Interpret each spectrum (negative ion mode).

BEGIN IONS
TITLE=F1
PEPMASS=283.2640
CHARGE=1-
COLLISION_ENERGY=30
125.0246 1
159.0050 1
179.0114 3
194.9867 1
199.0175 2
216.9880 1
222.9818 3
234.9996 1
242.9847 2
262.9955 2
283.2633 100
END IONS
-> Composition C18H35O2-; not identified further. RT 1114 s.

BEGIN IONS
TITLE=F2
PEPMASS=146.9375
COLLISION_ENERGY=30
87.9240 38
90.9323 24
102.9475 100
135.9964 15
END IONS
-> Likely inorganic or metal-containing ion. This scan alone may not settle the call. RT 1032 s.

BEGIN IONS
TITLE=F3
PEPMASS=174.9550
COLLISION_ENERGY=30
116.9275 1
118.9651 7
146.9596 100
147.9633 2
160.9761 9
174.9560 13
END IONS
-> Probably not a sample metabolite as such: calcium adduct ion, CaC3H3O6-. RT 1110 s.

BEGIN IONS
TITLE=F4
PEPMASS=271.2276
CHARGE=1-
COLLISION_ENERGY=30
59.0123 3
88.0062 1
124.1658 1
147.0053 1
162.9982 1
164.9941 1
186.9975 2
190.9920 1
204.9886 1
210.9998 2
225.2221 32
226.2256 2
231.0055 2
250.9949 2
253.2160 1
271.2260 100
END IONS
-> Tentative composition C16H31O3-. The call may need more than this one scan. RT 1058 s.

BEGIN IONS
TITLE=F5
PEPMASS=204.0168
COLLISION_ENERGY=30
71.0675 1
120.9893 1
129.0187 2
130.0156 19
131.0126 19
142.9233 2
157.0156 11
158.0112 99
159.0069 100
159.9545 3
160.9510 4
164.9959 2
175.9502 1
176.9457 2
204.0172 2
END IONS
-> Mass differences fit CH2O2 to 158.0112, C2H2O3 to 130.0156. RT 1044 s.

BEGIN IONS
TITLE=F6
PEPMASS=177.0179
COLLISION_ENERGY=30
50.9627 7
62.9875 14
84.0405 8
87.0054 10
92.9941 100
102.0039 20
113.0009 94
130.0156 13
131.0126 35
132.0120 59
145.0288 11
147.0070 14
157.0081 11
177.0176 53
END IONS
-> Mass differences fit CH2O to 147.0070, CH2O2 to 131.0126, CH2O2 + H2O to 113.0009. RT 1058 s.

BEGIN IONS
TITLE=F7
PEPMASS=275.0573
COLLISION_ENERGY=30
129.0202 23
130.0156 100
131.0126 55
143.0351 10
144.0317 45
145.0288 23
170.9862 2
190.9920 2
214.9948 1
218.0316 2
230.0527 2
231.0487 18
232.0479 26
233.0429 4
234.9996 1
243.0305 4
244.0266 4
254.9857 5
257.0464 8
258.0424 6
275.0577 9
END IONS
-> Probably not a sample metabolite as such: nickel adduct ion, NiC12H15N3O-. RT 1115 s.

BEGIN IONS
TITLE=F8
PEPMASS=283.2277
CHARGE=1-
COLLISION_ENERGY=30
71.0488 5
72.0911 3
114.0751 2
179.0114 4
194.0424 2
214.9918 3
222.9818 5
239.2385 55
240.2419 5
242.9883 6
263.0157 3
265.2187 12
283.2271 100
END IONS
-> Ion C17H31O3-, likely [M-H]- of C17H32O3; structure open. RT 1049 s.

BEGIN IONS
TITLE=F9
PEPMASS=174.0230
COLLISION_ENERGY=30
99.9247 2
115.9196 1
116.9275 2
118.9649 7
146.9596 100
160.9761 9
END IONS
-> Likely inorganic or metal-containing ion. RT 1111 s.

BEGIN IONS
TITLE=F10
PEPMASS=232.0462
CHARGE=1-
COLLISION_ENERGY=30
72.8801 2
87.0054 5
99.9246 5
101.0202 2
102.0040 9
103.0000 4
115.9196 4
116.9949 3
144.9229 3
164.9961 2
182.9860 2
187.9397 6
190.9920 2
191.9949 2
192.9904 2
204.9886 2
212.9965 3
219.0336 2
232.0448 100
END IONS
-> Tentative composition C8H10NO7-. The call may need more than this one scan. RT 1059 s.

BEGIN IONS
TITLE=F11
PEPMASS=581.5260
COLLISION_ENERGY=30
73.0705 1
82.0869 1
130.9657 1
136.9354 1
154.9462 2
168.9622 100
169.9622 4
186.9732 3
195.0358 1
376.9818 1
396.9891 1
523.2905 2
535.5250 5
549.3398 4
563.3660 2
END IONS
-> Likely inorganic or metal-containing ion. RT 1098 s.

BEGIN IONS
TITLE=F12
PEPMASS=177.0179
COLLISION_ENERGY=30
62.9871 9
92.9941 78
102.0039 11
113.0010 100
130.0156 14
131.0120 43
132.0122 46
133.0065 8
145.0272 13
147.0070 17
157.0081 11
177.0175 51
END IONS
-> Mass differences fit CH2O to 147.0070, CH2O2 to 131.0120, CH2O2 + H2O to 113.0010. RT 1034 s.

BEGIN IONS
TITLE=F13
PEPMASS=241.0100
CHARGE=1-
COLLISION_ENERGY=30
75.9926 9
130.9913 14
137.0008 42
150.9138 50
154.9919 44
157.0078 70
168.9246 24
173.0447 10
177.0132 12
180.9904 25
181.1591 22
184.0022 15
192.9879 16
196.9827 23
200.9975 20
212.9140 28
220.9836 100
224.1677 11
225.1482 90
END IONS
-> Tentative composition C6H4F7O2-. RT 1040 s.

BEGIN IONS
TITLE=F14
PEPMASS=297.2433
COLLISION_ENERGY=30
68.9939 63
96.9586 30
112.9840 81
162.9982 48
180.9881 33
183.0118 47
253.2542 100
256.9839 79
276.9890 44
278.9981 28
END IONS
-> Tentative composition C18H33O3-. RT 1026 s.

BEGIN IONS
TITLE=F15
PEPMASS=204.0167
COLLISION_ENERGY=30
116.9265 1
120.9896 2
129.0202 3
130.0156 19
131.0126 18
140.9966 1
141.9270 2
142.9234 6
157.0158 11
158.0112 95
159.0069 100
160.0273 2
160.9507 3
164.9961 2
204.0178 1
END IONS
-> Mass differences fit CH2O2 to 158.0112, C2H2O3 to 130.0156. RT 1086 s.

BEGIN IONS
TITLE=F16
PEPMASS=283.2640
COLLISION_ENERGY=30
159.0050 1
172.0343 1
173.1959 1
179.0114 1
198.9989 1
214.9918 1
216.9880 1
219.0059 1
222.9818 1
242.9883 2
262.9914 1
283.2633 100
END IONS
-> Composition C18H35O2-; not identified further. RT 1092 s.

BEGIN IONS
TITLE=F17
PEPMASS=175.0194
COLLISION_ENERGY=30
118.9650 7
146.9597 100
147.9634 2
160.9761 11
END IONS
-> Likely inorganic or metal-containing ion. RT 1110 s.

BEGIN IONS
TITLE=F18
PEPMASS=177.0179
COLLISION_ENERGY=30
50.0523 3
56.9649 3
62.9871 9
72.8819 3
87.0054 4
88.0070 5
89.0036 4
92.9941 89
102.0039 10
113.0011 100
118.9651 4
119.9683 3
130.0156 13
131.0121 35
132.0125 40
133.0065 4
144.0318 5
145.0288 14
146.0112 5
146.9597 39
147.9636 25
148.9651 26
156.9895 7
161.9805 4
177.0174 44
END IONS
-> Mass differences fit CH2O2 to 131.0121, CH2O2 + H2O to 113.0011. RT 1112 s.

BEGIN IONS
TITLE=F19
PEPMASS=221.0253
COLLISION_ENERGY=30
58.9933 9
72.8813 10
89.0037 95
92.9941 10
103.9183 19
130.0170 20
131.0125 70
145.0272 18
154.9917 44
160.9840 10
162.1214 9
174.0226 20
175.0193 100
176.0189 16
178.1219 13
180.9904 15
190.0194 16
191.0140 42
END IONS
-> Mass differences fit CH2O to 191.0140, CH2O2 to 175.0193. RT 1076 s.

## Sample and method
Organism: Homo sapiens
Acquired on: Agilent 6545 QTOF
Strain: MDA-MB-231
Material: breast cancer cells
Genotype: control (empty vector)
Extract: 80% methanol
Sample: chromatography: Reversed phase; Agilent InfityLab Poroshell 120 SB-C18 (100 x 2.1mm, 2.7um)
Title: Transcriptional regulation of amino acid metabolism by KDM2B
